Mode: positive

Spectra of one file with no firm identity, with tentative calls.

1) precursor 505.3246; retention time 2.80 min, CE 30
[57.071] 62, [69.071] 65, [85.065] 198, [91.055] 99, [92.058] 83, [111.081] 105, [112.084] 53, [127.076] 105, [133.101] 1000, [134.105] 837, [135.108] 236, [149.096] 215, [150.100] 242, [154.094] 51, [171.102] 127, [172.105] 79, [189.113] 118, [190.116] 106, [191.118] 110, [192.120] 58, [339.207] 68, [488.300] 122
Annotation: Mass differences fit NH3 to 488.300. Fragments with one fitting formula: 171.102 C9H15O3+, 149.096 C10H13O+, 133.101 C10H13+, 127.076 C7H11O2+, 111.081 C7H11O+, 91.055 C7H7+, 85.065 C5H9O+, 69.071 C5H9+.

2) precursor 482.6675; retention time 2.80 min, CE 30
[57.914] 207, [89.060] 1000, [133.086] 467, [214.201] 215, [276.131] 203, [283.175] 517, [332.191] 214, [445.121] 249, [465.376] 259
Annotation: Fragments with one fitting formula: 133.086 C6H13O3+, 89.060 C4H9O2+. Commonly read as 133.086 (polyethylene glycol unit), 89.060 (polyethylene glycol unit), though other structures fit.

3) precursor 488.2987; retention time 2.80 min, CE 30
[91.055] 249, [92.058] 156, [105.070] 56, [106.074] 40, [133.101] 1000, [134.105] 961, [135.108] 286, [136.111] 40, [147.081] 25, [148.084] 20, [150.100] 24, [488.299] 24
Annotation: Fragments with one fitting formula: 133.101 C10H13+, 105.070 C8H9+, 91.055 C7H7+. Commonly read as 91.055 (benzyl or tropylium), though other structures fit.

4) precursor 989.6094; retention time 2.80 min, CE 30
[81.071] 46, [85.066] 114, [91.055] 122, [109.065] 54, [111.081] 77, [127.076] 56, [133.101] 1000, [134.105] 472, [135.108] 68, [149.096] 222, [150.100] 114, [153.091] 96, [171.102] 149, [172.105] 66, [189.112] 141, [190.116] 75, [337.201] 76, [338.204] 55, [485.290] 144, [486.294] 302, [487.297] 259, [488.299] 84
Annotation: Fragments with one fitting formula: 171.102 C9H15O3+, 149.096 C10H13O+, 133.101 C10H13+, 127.076 C7H11O2+, 111.081 C7H11O+, 109.065 C7H9O+, 91.055 C7H7+, 85.066 C5H9O+.

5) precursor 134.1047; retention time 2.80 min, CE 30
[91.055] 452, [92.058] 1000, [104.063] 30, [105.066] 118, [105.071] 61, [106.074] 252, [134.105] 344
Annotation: Mass differences fit C2H4 to 106.074, C3H6 to 92.058. Fragments with one fitting formula: 105.066 C3H9N2O2+.

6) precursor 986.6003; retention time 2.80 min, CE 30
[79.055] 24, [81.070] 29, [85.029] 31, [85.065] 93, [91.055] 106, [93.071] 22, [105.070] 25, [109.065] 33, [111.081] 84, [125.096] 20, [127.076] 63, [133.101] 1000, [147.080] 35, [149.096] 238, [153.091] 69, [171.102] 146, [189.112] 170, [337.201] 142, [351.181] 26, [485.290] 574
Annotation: [2M+NH4]+ of C29H40O6, probably CCCc1ccc(C2OC(C(O)CO)C3OC(c4ccc(CCC)cc4)OC(CCC)C3O2)cc1. Class: Benzene and substituted derivatives. Another ion of the same compound would help confirm this.
Assigned peaks: 485.290 C29H41O6+ | 189.112 C9H17O4+ | 171.102 C9H15O3+ | 153.091 C9H13O2+ | 149.096 C10H13O+ | 133.101 C10H13+ | 127.076 C7H11O2+ | 111.081 C7H11O+ | 91.055 C7H7+ benzyl/tropylium | 85.065 C5H9O+

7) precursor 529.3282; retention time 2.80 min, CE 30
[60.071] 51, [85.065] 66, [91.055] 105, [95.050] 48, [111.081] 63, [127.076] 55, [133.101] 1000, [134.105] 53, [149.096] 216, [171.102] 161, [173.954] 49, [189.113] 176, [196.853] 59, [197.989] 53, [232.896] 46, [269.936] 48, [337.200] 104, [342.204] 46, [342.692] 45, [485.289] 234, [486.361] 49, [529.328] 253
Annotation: Tentative formulas, best first: C30H45N2O6+, score 0.13. Fragments with one fitting formula: 171.102 C9H15O3+, 149.096 C10H13O+, 133.101 C10H13+, 127.076 C7H11O2+, 111.081 C7H11O+, 91.055 C7H7+, 85.065 C5H9O+.

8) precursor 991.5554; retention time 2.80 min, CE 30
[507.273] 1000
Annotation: [2M+Na]+ of C29H40O6, probably CCCc1ccc(C2OC(C(O)CO)C3OC(c4ccc(CCC)cc4)OC(CCC)C3O2)cc1. Another ion of the same compound would help confirm this.
Assigned peaks: 507.273 C29H40NaO6+

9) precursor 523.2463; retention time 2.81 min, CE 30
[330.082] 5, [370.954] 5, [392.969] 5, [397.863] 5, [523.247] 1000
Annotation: Ion formula C29H40KO6+; adduct and structure open. Another ion of the same compound would help confirm this.

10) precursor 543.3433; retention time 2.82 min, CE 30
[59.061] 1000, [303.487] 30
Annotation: Ion formula C31H47N2O6+; adduct and structure open. Another ion of the same compound would help confirm this.
Assigned peaks: 59.061 C2H7N2+

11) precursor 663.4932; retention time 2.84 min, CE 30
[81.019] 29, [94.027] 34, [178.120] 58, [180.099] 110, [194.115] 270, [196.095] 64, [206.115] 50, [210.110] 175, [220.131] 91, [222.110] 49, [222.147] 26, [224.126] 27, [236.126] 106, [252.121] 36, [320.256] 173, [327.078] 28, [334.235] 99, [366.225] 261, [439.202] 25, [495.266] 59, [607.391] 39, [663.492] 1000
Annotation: Ion formula probably C36H68N2NaO7+. The call may need more than this one scan.
Assigned peaks: 663.492 C36H68N2NaO7+ precursor | 252.121 C11H19NNaO4+ | 236.126 C11H19NNaO3+ | 224.126 C10H19NNaO3+ | 222.147 C11H21NNaO2+ | 222.110 C10H17NNaO3+ | 220.131 C11H19NNaO2+ | 210.110 C9H17NNaO3+ | 206.115 C10H17NNaO2+ | 196.095 C8H15NNaO3+ | 194.115 C9H17NNaO2+ | 180.099 C8H15NNaO2+ | 178.120 C9H17NNaO+ | 94.027 C3H5NNaO+ | 81.019 CH5O4+
Possible structures for C36H68N2O7 [M+Na]+ (probability): CC(C)CCCCCCCCCCCC(=O)OC(CCCCCCCCCCC(C)C)CC(=O)NCC(=O)NC(CO)C(=O)O, p=18% | CC(C)CCCCCCCCCCCC(CC(=O)NCC(=O)NC(CO)C(=O)O)OC(=O)CCCCCCCCCCC(C)C (in silico), p=4% | Topostin D (D640), CCCCCCCCCCCCCC(CC(=O)NCC(=O)NC(CO)C(=O)O)OC(=O)CCCCCCCCCCCC(C)C, p=3% | NAGlySer 15:0/16:0, CCCCCCCCCCCCCCC(=O)OC(CCCCCCCC)CCCCCCC(=O)NCC(=O)NC(CO)C(=O)O, p=3% | something else, p=72%

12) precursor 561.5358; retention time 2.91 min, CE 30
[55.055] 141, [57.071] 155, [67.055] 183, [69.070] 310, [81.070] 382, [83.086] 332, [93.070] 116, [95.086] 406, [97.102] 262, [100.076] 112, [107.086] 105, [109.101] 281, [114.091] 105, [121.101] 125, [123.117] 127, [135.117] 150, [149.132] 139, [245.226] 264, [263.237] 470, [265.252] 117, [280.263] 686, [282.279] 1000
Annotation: Fragments with one fitting formula: 135.117 C10H15+, 123.117 C9H15+, 121.101 C9H13+, 114.091 C6H12NO+, 109.101 C8H13+, 107.086 C8H11+, 100.076 C5H10NO+, 97.102 C7H13+, 95.086 C7H11+, 93.070 C7H9+, 83.086 C6H11+, 81.070 C6H9+, 69.070 C5H9+, 67.055 C5H7+, 57.071 C4H9+, 55.055 C4H7+.

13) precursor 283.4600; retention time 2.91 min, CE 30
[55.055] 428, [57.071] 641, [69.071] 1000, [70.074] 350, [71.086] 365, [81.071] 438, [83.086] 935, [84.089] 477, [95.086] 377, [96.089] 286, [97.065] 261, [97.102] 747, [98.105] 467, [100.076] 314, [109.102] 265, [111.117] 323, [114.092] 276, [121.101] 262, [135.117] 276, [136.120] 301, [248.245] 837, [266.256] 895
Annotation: Fragments with one fitting formula: 83.086 C6H11+, 81.071 C6H9+, 71.086 C5H11+, 69.071 C5H9+.

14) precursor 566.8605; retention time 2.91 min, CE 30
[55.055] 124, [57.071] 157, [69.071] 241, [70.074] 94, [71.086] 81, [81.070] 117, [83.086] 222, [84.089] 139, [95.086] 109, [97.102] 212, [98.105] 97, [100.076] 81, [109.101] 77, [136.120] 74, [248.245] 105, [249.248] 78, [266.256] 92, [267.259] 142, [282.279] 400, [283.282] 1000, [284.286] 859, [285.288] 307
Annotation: Fragments with one fitting formula: 109.101 C8H13+, 100.076 C5H10NO+, 97.102 C7H13+, 95.086 C7H11+, 83.086 C6H11+, 81.070 C6H9+, 71.086 C5H11+, 69.071 C5H9+, 57.071 C4H9+, 55.055 C4H7+.

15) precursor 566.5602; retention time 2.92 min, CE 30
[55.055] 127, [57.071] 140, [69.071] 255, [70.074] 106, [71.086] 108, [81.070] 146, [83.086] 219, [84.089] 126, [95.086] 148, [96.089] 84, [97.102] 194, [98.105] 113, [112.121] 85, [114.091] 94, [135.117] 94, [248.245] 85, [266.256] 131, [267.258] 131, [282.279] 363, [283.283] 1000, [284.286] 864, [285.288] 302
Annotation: Fragments with one fitting formula: 135.117 C10H15+, 114.091 C6H12NO+, 97.102 C7H13+, 95.086 C7H11+, 83.086 C6H11+, 81.070 C6H9+, 71.086 C5H11+, 69.071 C5H9+, 57.071 C4H9+.
